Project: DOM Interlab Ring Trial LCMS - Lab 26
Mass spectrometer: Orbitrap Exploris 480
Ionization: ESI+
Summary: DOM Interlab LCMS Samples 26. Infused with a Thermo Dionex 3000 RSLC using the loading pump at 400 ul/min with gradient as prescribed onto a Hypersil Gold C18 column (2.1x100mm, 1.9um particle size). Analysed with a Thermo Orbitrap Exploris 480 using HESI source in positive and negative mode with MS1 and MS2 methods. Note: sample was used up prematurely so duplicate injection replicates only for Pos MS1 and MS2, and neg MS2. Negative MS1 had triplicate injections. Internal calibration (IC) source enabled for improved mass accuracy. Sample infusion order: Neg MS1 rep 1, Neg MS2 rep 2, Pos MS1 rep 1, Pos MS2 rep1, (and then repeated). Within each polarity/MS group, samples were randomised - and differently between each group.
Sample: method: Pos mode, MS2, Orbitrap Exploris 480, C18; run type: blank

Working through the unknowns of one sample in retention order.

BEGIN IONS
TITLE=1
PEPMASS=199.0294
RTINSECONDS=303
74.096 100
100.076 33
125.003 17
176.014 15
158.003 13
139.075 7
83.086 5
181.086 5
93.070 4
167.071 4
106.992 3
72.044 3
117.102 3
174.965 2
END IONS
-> Formula: undetermined. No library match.

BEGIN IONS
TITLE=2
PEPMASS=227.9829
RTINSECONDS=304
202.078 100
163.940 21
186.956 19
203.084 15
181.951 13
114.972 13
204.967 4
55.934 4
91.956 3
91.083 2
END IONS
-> Likely inorganic or metal-containing ion. (p = 0.80)

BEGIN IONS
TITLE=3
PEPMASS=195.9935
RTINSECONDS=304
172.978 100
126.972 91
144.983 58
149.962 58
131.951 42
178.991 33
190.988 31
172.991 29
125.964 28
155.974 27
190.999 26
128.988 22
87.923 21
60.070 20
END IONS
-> Likely inorganic or metal-containing ion. (p = 0.80)

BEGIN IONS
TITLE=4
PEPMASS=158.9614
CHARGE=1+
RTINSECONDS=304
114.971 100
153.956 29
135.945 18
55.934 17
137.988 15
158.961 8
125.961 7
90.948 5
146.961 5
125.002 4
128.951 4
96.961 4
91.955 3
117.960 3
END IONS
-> Likely inorganic or metal-containing ion. (p = 0.80)

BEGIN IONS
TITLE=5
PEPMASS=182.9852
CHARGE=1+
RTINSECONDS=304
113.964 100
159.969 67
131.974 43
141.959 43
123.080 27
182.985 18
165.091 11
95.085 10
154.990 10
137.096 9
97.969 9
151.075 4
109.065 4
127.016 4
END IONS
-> Formula: undetermined. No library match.

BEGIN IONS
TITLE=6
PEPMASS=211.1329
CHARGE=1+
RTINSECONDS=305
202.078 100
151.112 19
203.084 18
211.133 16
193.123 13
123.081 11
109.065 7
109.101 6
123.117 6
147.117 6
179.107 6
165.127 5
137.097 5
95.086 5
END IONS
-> Neutral losses: H2O to 193.123, C2H4O2 to 151.112. Likely formula C12H18O3 ([M+H]+, ion C12H19O3+). Much of the strong signal is not assigned to this ion.

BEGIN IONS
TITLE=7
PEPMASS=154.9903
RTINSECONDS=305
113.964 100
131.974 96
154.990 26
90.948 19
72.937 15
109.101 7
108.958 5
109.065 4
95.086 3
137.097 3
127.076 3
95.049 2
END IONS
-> Likely inorganic or metal-containing ion. (p = 0.80)

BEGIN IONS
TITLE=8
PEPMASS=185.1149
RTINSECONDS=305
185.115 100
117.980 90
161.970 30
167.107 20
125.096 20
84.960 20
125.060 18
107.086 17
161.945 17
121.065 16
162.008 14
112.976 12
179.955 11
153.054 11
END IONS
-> By mass alone: 125.060 C7H9O2+. Formula: undetermined. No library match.

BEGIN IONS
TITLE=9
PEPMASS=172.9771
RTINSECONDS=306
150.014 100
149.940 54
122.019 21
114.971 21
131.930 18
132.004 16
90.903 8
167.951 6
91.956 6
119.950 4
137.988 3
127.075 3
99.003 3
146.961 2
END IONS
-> Likely inorganic or metal-containing ion. (p = 0.80)

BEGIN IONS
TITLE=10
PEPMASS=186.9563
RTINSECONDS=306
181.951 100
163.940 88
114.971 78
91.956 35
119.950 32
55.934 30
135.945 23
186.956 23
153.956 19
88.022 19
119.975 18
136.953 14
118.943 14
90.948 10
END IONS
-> Likely inorganic or metal-containing ion. (p = 0.80)

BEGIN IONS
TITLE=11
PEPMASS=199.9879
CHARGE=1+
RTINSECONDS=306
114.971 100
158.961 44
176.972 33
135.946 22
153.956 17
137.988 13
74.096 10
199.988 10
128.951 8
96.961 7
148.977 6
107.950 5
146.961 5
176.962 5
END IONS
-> Likely inorganic or metal-containing ion. (p = 0.80)

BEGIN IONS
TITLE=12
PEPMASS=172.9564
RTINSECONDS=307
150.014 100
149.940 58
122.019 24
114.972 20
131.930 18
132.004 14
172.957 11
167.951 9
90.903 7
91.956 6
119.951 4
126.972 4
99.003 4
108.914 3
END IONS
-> Likely inorganic or metal-containing ion. (p = 0.80)

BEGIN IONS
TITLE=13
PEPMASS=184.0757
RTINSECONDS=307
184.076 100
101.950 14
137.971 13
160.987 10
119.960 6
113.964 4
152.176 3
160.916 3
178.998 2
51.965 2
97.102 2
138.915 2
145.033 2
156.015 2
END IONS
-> Likely inorganic or metal-containing ion. (p = 0.80)

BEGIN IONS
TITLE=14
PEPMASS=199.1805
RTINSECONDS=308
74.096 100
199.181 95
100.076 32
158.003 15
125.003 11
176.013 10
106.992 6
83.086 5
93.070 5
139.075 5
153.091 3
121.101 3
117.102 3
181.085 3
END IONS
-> [M+H]+ of C11H22N2O; a weak lead is 3-cyclohexyl-1,1-diethylurea, CCN(CC)C(=O)NC1CCCCC1 or something close to it. Class: Organic carbonic acids and derivatives. (p = 0.50).
Possible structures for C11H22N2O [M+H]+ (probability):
  3-cyclohexyl-1,1-diethylurea, CCN(CC)C(=O)NC1CCCCC1 (0.47)
  something else (0.53)

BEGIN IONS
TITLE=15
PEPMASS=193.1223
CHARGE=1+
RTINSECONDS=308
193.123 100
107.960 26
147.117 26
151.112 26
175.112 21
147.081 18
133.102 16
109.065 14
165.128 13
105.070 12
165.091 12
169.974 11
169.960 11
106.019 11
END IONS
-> Neutral losses: H2O to 175.112, C2H2O to 151.112, CH2O2 to 147.117, C2H6O to 147.081. Peaks explained: 151.112 C10H15O+, 147.117 C11H15+. Composition C12H17O2+; not identified further. (p = 0.98).
Possible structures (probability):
  Jasmonic acid, CCC=CCC1C(=O)CCC1CC(=O)O as [M+H-H2O]+ (0.30)
  6-[(1S,2R)-2-bicyclo[2.2.0]hexanyl]hexa-4,5-dienoic acid, O=C(O)CCC=C=CC1CC2CCC12 as [M+H]+ (0.04)
  1-propan-2-yl-1,2,3,3a-tetrahydroindene-4,6-dione, CC(C)C1CCC2C(=O)CC(=O)C=C21 as [M+H]+ (0.04)
  something else (0.62)

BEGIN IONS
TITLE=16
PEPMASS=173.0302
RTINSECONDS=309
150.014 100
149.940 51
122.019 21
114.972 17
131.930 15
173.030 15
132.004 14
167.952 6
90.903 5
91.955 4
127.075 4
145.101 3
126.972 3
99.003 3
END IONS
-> Likely inorganic or metal-containing ion. (p = 0.80)

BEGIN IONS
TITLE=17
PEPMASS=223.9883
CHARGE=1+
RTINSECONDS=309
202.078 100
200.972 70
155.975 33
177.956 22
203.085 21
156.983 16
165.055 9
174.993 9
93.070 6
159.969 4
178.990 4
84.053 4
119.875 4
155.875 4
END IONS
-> Likely metal adduct ion. (p = 0.80)

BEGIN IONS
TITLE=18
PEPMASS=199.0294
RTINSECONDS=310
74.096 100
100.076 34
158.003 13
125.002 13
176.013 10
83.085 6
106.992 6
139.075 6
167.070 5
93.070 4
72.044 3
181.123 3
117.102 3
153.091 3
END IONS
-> Formula: undetermined. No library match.

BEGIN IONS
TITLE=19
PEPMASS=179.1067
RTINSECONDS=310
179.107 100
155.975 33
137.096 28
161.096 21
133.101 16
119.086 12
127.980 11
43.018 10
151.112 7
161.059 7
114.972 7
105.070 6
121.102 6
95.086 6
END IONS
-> Neutral losses: H2O to 161.096, C2H2O to 137.096, CH2O2 to 133.101, C2H4O2 to 119.086. Composition C11H15O2+; not identified further. (p = 1.00)

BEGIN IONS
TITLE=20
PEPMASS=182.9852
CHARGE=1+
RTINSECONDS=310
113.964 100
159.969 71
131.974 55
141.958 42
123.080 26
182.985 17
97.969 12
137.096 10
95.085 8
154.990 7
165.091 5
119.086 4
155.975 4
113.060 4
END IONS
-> Formula: undetermined. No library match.

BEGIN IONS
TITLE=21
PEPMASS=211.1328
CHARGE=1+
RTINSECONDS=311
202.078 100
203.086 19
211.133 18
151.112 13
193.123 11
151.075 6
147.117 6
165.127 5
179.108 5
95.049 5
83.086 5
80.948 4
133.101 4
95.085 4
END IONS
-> Neutral losses: H2O to 193.123, C2H4O2 to 151.112. Assigned ions: 193.123 C12H17O2+, 179.108 C11H15O2+, 165.127 C11H17O+, 151.112 C10H15O+, 151.075 C9H11O2+, 147.117 C11H15+. Likely formula C12H18O3 ([M+H]+, ion C12H19O3+). Much of the strong signal is not assigned to this ion.

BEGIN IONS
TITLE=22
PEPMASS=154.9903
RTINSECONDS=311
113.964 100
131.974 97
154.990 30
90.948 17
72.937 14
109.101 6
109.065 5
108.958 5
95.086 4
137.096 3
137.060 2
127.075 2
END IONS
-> Likely inorganic or metal-containing ion. (p = 0.80)

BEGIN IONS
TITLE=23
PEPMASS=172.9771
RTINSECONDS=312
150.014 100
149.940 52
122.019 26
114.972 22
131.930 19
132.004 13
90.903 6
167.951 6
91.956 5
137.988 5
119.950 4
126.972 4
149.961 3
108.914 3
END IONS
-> Likely inorganic or metal-containing ion. (p = 0.80)

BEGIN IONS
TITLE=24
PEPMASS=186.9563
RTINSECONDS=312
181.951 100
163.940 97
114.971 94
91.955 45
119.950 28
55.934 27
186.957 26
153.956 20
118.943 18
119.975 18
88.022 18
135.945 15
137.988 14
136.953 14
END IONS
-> Likely inorganic or metal-containing ion. (p = 0.80)

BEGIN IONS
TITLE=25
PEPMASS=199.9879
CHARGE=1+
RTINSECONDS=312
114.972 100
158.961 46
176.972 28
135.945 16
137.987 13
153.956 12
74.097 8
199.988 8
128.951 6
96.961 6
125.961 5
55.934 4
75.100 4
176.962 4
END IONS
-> Likely inorganic or metal-containing ion. (p = 0.80)

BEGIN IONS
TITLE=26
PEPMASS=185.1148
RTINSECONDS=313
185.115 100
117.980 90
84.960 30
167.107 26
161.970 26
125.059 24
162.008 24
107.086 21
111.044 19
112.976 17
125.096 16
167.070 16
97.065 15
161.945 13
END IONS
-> By mass alone: 125.059 C7H9O2+, 111.044 C6H7O2+. Formula: undetermined. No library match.

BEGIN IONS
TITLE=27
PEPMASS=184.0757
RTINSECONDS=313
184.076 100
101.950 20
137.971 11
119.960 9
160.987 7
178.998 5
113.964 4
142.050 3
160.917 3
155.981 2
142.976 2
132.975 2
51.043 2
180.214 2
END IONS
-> Likely inorganic or metal-containing ion. (p = 0.80)

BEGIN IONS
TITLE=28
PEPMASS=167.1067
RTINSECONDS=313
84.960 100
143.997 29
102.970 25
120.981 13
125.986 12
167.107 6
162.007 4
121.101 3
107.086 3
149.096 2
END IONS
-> Tentative composition C10H15O2+. Much of the strong signal is not assigned to this ion.

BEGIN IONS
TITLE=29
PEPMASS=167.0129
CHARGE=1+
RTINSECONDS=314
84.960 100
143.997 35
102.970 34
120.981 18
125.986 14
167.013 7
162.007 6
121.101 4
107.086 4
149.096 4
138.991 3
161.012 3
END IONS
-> Likely inorganic or metal-containing ion. (p = 0.80)
